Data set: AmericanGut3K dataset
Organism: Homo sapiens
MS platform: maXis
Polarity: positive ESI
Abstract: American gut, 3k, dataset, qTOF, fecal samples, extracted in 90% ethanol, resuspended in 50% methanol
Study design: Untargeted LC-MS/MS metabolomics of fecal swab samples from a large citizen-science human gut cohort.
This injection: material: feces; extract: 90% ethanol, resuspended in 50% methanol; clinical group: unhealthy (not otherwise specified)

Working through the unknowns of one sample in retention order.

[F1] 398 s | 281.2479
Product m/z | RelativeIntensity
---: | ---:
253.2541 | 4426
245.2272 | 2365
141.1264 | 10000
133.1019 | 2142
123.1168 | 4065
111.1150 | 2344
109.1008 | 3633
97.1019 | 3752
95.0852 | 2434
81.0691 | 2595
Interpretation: Ion formula C18H33O2+; adduct and structure open. A better scan would help confirm this.
Peak formulas, by exact mass: m/z 81.0691 C6H9+; m/z 95.0852 C7H11+ (C11H22O2 lost); m/z 97.1019 C7H13+ (C11H20O2 lost); m/z 109.1008 C8H13+ (C10H20O2 lost); m/z 123.1168 C9H15+ (C9H18O2 lost); m/z 133.1019 C10H13+ (C8H20O2 lost); m/z 141.1264 C9H17O+ (C9H16O lost)

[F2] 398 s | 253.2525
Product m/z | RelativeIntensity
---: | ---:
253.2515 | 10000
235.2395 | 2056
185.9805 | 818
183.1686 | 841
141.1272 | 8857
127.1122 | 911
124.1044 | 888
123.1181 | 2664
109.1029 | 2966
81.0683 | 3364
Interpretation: Ion formula C17H33O+; adduct and structure open. A better scan would help confirm this.

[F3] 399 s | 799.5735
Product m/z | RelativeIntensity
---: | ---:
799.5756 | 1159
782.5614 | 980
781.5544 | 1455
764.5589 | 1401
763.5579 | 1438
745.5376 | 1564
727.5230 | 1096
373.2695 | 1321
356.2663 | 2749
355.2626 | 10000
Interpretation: Tentatively CC(CCC(=O)OC1CCC2(C)C(C1)CC(O)C1C2CC(O)C2(C)C(C(C)CCC(=O)O)CCC12)C1CCC2C3C(O)CC4CC(O)CCC4(C)C3CC(O)C12C (C48H78O9, [M+H]+). A better scan would help confirm this.
Ranked candidates for C48H78O9 [M+H]+: 0.62 CC(CCC(=O)OC1CCC2(C)C(C1)CC(O)C1C2CC(O)C2(C)C(C(C)CCC(=O)O)CCC12)C1CCC2C3C(O)CC4CC(O)CCC4(C)C3CC(O)C12C; 0.38 none of these
Peak formulas, by exact mass: m/z 355.2626 C24H35O2+; m/z 745.5376 C48H73O6+ (3 H2O lost); m/z 764.5589 C48H76O7+•; m/z 799.5756 C48H79O9+ (precursor)

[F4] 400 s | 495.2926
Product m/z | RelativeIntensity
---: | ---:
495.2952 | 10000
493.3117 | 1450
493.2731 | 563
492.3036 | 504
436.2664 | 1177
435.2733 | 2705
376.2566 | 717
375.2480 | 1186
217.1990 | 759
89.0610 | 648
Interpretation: Ion formula probably C25H44NaO8+. A better scan would help confirm this.

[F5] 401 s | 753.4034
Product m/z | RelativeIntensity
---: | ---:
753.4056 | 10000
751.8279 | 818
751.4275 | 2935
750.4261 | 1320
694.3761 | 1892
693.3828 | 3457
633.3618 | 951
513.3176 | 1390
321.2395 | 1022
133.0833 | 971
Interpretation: Losses from the precursor: C2H4O2 to 693.3828. No formula scored well. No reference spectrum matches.

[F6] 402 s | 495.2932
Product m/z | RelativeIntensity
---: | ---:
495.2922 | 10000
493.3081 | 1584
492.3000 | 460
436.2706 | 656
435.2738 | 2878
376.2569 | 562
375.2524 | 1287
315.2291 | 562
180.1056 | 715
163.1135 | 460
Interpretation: Ion formula probably C25H44NaO8+. A better scan would help confirm this.

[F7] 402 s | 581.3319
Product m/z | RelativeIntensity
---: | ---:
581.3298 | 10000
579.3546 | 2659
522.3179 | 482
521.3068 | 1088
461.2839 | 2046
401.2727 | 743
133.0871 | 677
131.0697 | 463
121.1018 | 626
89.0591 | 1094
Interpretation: Ion formula probably C31H49O10+. A better scan would help confirm this.

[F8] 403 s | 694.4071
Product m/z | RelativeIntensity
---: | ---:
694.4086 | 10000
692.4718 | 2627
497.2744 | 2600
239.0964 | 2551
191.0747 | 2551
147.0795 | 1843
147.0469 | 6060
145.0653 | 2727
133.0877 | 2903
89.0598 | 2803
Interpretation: By mass alone: 89.0598 C4H9O2+. No formula scored well. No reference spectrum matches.

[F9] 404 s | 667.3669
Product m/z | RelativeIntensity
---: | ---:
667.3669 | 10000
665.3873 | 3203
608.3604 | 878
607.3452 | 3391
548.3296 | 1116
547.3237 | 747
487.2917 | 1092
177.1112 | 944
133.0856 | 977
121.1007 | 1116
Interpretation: Losses from the precursor: C2H4O2 to 607.3452. By mass alone: 133.0856 C6H13O3+, 121.1007 C9H13+. No formula scored well. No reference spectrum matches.

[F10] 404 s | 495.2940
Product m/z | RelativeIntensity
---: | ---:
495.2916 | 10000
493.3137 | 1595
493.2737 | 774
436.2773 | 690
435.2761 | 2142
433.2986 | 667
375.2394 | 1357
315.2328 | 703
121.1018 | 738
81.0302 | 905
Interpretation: Ion formula probably C25H44NaO8+. A better scan would help confirm this.

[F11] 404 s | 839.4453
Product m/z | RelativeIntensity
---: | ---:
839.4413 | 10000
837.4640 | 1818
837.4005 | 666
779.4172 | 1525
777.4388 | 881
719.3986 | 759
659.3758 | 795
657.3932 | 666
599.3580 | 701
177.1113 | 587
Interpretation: No formula scored well. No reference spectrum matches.

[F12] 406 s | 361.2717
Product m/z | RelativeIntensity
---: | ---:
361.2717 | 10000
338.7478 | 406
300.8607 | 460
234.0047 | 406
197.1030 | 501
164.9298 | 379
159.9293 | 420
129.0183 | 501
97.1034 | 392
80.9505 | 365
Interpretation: Ion formula probably C21H38NaO3+. Another ion of the same compound would help confirm this.

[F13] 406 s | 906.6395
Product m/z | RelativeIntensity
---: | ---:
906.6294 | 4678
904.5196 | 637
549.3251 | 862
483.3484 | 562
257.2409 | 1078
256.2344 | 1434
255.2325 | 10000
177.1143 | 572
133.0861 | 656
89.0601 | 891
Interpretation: Tentatively CCCCCCCCCCCCCC(=O)OCCOCCOCCOCCOCCOCCOCCOCCOCCOCCOCCOCCOCCOCCOCCO or a related isomer (C44H88O17, [M+NH4]+). Likely class: Fatty Acyls. A better scan would help confirm this.
Ranked candidates for C44H88O17 [M+NH4]+: 0.69 CCCCCCCCCCCCCC(=O)OCCOCCOCCOCCOCCOCCOCCOCCOCCOCCOCCOCCOCCOCCOCCO; 0.31 none of these
Peak formulas, by exact mass: m/z 89.0601 C4H9O2+; m/z 133.0861 C6H13O3+; m/z 255.2325 C16H31O2+; m/z 906.6294 C44H92NO17+ (precursor)

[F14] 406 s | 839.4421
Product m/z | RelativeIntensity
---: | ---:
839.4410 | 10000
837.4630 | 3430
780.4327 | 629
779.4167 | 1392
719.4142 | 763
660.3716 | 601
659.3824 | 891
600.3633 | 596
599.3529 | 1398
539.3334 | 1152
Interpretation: Ion formula probably C41H68NaO16+. A better scan would help confirm this.

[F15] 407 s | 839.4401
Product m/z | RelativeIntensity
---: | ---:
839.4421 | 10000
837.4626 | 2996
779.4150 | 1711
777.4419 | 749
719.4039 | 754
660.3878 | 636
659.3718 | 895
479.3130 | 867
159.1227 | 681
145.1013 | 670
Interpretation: Ion formula probably C41H68NaO16+. A better scan would help confirm this.
